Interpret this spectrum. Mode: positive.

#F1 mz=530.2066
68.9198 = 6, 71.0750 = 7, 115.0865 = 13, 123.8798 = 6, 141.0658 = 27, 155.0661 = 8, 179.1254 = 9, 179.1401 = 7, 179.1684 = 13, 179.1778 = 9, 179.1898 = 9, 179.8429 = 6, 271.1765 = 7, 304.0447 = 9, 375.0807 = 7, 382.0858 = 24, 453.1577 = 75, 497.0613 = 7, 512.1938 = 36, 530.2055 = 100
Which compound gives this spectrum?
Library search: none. No confident formula. Small ions: 141.0658 C6H9N2O2+, 115.0865 C5H11N2O+. RT 520 s.

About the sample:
This injection: method: positive ionization, MS/MS, C18 HPLC-HRMS; run type: pooled QC
Data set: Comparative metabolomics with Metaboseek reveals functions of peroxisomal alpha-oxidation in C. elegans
